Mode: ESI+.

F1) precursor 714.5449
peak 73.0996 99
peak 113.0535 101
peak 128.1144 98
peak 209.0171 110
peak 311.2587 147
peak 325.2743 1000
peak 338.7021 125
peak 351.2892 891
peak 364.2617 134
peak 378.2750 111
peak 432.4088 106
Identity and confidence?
Likely formula C40H76NO7P ([M+H]+, ion C40H77NO7P+).
Peaks: 311.2587: C19H35O3+; 325.2743: C20H37O3+; 351.2892: C22H39O3+; 364.2617: C18H39NO4P+; 378.2750: C23H38O4+•

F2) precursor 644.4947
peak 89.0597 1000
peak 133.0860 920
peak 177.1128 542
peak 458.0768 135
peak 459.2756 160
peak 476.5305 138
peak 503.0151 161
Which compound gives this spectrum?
Likely formula C32H66O11 ([M+NH4]+, ion C32H70NO11+). Likely class: Organooxygen compounds.
Peaks: 89.0597: C4H9O2+; 133.0860: C6H13O3+; 177.1128: C8H17O4+
Possible structures for C32H66O11 [M+NH4]+ (probability): CCCCCCCCCCCCOCCOCCOCCOCCOCCOCCOCCOCCOCCOCCO: 0.37; CC(C)CC(C)CC(CC(C)C)OCCOCCOCCOCCOCCOCCOCCOCCOCCOCCO: 0.06; CCCCCCCCCCC(C)OCCOCCOCCOCCOCCOCCOCCOCCOCCOCCO (in silico): 0.04; none of these: 0.53

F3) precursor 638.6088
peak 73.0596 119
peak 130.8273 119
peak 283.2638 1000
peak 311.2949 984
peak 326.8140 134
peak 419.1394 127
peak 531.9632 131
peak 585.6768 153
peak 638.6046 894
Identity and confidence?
Formula candidates: C40H80NO4+ (score 0.58, explains 48%). If C40H80NO4+: peaks explained: 311.2949 C20H39O2+, 283.2638 C18H35O2+. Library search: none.

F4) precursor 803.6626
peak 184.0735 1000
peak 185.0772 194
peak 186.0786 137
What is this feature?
Tentative composition C45H92N2O7P+.
Peaks: 184.0735: C5H15NO4P+

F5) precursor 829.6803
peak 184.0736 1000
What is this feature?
Tentative composition C47H94N2O7P+.
Peaks: 184.0736: C5H15NO4P+

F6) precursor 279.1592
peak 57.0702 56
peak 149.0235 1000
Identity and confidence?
Tentatively MEHP, CCCCC(CC)COC(=O)c1ccccc1C(=O)O (C16H22O4, [M+H]+). Likely class: Benzene and substituted derivatives.
Peaks: 57.0702: C4H9+; 149.0235: C8H5O3+
Possible structures for C16H22O4 [M+H]+ (probability): MEHP, CCCCC(CC)COC(=O)c1ccccc1C(=O)O: 0.66; Octyl hydrogen phthalate, CCCCCCCCOC(=O)c1ccccc1C(=O)O: 0.04; none of these: 0.30

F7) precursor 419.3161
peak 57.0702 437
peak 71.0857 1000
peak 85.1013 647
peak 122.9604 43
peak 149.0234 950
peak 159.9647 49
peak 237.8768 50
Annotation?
Formula candidates: C26H43O4+ (score 0.89, explains 84%). If C26H43O4+: fragments: 149.0234 C8H5O3+, 85.1013 C6H13+, 71.0857 C5H11+, 57.0702 C4H9+. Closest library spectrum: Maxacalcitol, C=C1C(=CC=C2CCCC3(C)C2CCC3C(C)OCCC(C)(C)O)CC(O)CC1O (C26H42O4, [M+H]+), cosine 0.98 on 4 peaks; too weak to name it.

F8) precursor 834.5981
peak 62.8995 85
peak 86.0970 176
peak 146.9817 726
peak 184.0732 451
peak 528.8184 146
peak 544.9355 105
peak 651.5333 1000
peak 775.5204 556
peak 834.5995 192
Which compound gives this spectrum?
Likely the lipid PC 38:3 (C46H86NO8P, [M+Na]+). Another ion of the same compound would help confirm this.
Peaks: 86.0970: C5H12N+; 146.9817: C2H5NaO4P+; 834.5995: C46H86NNaO8P+ precursor

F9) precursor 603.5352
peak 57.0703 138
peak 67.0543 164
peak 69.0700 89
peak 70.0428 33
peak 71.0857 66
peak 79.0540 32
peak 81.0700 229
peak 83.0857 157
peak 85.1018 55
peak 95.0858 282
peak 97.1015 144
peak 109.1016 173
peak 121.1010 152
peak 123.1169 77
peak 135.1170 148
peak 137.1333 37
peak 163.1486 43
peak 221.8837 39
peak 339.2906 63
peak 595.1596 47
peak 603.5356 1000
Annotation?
Likely formula C39H72O5 ([M+H-H2O]+, ion C39H71O4+). Likely class: Glycerolipids.
Peaks: 57.0703: C4H9+; 67.0543: C5H7+; 69.0700: C5H9+; 71.0857: C5H11+; 79.0540: C6H7+; 81.0700: C6H9+; 83.0857: C6H11+; 85.1018: C6H13+; 95.0858: C7H11+; 97.1015: C7H13+; 109.1016: C8H13+; 121.1010: C9H13+; 123.1169: C9H15+; 135.1170: C10H15+; 137.1333: C10H17+; 163.1486: C12H19+; 339.2906: C21H39O3+; 603.5356: C39H71O4+ precursor

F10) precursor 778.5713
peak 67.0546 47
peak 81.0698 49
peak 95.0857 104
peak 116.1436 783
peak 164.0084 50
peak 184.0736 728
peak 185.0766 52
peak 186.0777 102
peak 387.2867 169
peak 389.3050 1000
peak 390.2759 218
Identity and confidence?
Tentative composition C45H81NO7P+. This scan alone may not settle the call.
Peaks: 67.0546: C5H7+; 81.0698: C6H9+; 95.0857: C7H11+; 116.1436: C7H18N+; 184.0736: C5H15NO4P+; 389.3050: C25H41O3+; 390.2759: C20H41NO4P+

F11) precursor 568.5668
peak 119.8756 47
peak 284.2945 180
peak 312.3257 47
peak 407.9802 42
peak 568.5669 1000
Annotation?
Likely formula C36H73NO3 ([M+H]+, ion C36H74NO3+).
Peaks: 284.2945: C18H38NO+; 312.3257: C20H42NO+; 568.5669: C36H74NO3+ precursor

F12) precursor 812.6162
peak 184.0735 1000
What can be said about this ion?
Likely formula C46H86NO8P ([M+H]+, ion C46H87NO8P+). Likely class: Glycerophospholipids.
Peaks: 184.0735: C5H15NO4P+

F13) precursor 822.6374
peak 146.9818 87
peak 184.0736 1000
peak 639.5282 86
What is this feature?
Likely formula C48H88NO7P ([M+H]+, ion C48H89NO7P+). This scan alone may not settle the call.
Peaks: 184.0736: C5H15NO4P+

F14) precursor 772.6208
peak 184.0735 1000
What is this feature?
Likely the lipid PC O-36:2 (C44H86NO7P, [M+H]+).
Peaks: 184.0735: C5H15NO4P+

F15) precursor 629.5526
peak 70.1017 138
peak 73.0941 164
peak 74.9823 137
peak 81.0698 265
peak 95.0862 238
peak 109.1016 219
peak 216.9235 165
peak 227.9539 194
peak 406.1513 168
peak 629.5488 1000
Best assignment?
Tentative composition C41H73O4+.

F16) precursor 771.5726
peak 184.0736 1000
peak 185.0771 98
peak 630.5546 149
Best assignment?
Composition C43H81NO8P+; not identified further. Likely class: Glycerophospholipids. The selected precursor is its M+1 isotope peak.

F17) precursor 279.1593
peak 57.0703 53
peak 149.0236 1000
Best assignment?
Tentatively Dibutyl phthalate, CCCCOC(=O)c1ccccc1C(=O)OCCCC or a related isomer (C16H22O4, [M+H]+). Likely class: Benzene and substituted derivatives.
Peaks: 57.0703: C4H9+; 149.0236: C8H5O3+
Possible structures for C16H22O4 [M+H]+ (probability): Dibutyl phthalate, CCCCOC(=O)c1ccccc1C(=O)OCCCC: 0.55; Diisobutyl phthalate, CC(C)COC(=O)c1ccccc1C(=O)OCC(C)C: 0.11; none of these: 0.34

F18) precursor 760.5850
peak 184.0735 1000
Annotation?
Likely formula C42H82NO8P ([M+H]+, ion C42H83NO8P+).
Peaks: 184.0735: C5H15NO4P+

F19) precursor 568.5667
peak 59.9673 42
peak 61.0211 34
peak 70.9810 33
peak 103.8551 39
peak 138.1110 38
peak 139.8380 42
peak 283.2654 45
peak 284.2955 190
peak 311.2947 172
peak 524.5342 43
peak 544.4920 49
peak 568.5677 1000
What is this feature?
Tentatively the lipid Cer 36:0;O2 (C36H73NO3, [M+H]+).

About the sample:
Source: Homo sapiens
MS platform: Thermo Q Exactive Orbitrap
Material: LNCaP AI cells
Strain: LNCaP AI
Extract: butanol-methanol (1:1)
Method: positive polarity, reversed-phase C18
Sample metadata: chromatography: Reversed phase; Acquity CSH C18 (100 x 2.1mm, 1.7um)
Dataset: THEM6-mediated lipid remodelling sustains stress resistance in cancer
